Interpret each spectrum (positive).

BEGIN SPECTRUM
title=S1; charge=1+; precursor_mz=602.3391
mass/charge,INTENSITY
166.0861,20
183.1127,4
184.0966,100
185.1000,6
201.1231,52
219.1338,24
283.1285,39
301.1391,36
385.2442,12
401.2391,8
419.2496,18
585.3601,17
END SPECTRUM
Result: Tentatively O=C1CCC(=O)N(O)CCCCCNC(=O)CCC(=O)N(O)CCCCCOC(=O)CCC(=O)N(O)CCCCCN1 or a related isomer (C27H47N5O10, [M+H]+). Retention time: 2.8 min.
Assigned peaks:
- 166.0861 = C9H12NO2+
- 183.1127 = C9H15N2O2+
- 184.0966 = C9H14NO3+
- 201.1231 = C9H17N2O3+
- 219.1338 = C9H19N2O4+
- 283.1285 = C13H19N2O5+
- 301.1391 = C13H21N2O6+
- 419.2496 = C18H35N4O7+
Candidates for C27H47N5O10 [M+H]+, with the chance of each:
- O=C1CCC(=O)N(O)CCCCCNC(=O)CCC(=O)N(O)CCCCCOC(=O)CCC(=O)N(O)CCCCCN1 0.28
- other 0.72

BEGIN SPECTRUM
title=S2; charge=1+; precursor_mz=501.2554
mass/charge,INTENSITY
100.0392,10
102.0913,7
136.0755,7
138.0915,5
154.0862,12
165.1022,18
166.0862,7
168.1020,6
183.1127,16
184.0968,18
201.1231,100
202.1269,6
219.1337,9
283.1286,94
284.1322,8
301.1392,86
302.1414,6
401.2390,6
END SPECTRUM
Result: C22H37N4O9+; most likely C22H36N4O9 as [M+H]+. No structure assigned. Retention time: 3.2 min.
Assigned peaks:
- 100.0392 = C4H6NO2+
- 102.0913 = C5H12NO+
- 136.0755 = C8H10NO+
- 138.0915 = C8H12NO+
- 154.0862 = C8H12NO2+
- 165.1022 = C9H13N2O+
- 166.0862 = C9H12NO2+
- 168.1020 = C9H14NO2+
- 183.1127 = C9H15N2O2+
- 184.0968 = C9H14NO3+
- 201.1231 = C9H17N2O3+
- 219.1337 = C9H19N2O4+
- 283.1286 = C13H19N2O5+
- 301.1392 = C13H21N2O6+
- 401.2390 = C18H33N4O6+
Candidates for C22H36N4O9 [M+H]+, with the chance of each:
- O=C1CCC(=O)OC(=O)CCC(=O)N(O)CCCCCNC(=O)CCC(=O)N(O)CCCCCN1 (in silico) 0.17
- other 0.83

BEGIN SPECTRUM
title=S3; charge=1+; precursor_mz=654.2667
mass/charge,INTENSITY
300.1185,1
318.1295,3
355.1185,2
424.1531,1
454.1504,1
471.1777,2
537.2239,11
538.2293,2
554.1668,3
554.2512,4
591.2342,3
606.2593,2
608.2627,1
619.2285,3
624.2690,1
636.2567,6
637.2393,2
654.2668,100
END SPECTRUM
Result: Losses from the precursor: NH3 to 637.2393, H2O to 636.2567, H2O + NH3 to 619.2285, CH2O2 to 608.2627. Candidate ion formulas, none certain: C33H40N3O11+ (96% of fragment height). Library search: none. Retention time: 2.9 min.

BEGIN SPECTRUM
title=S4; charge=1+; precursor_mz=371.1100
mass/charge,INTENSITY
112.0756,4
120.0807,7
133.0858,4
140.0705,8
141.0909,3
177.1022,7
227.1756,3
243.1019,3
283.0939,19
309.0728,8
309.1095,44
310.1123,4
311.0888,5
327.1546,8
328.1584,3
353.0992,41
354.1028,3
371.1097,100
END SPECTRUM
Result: Losses from the precursor: H2O to 353.0992, C2H4O2 to 311.0888. By mass alone: 141.0909 C8H13O2+, 140.0705 C7H10NO2+, 133.0858 C6H13O3+, 120.0807 C8H10N+, 112.0756 C6H10NO+. No confident formula. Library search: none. Retention time: 3.2 min.

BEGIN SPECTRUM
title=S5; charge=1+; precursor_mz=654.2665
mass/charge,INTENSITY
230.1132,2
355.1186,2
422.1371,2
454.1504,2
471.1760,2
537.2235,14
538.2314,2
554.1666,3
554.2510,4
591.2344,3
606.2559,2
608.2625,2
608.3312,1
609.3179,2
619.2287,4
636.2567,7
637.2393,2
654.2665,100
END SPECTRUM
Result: Losses from the precursor: NH3 to 637.2393, H2O to 636.2567, H2O + NH3 to 619.2287, CH2O2 to 608.2625. Candidate ion formulas, none certain: C36H41NNaO9+ (83% of fragment height). If right, neutral C36H41NO9, [M+Na]+. Under C36H41NNaO9+: fragment formulas: 637.2393 C36H38NaO9+, 636.2567 C36H39NNaO8+, 608.2625 C35H39NNaO7+, 591.2344 C35H36NaO7+, 537.2235 C32H34NaO6+, 471.1760 C27H28NaO6+, 454.1504 C24H24NO8+, 355.1186 C20H19O6+. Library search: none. Retention time: 2.8 min.

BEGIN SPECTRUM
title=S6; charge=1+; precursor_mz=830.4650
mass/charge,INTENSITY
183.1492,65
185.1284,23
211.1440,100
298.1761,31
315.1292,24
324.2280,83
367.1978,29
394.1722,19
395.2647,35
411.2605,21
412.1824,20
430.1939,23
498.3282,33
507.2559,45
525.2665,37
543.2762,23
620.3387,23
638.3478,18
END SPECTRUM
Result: No confident formula. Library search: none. Retention time: 3.0 min.

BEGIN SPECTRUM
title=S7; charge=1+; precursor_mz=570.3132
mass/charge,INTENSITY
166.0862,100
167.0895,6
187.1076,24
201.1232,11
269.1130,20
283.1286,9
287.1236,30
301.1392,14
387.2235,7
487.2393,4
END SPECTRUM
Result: Ion formula probably C26H44N5O9+. Another ion of the same compound would help confirm this. Retention time: 3.2 min.
Assigned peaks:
- 166.0862 = C9H12NO2+
- 187.1076 = C8H15N2O3+
- 201.1232 = C9H17N2O3+
- 269.1130 = C12H17N2O5+
- 283.1286 = C13H19N2O5+
- 287.1236 = C12H19N2O6+
- 301.1392 = C13H21N2O6+
- 387.2235 = C17H31N4O6+
- 487.2393 = C21H35N4O9+ (C5H9N lost)

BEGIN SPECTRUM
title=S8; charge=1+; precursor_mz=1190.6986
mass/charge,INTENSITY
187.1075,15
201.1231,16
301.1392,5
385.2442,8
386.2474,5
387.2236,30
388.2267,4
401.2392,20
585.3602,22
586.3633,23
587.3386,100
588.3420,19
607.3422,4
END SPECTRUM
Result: Composition C52H96N13O18+; not identified further. Another ion of the same compound would help confirm this. Much of the strong signal is not assigned to this ion. Retention time: 2.7 min.

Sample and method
Sample origin: Streptomyces sp.
MS platform: Q Exactive
Preparation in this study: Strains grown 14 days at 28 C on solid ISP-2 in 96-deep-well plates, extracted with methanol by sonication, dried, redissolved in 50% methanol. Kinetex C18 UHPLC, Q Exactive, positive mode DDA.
Medium: ISP-2 agar
Method: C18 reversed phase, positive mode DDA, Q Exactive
Time: 14 days
Material: culture extract
Extract: methanol
Data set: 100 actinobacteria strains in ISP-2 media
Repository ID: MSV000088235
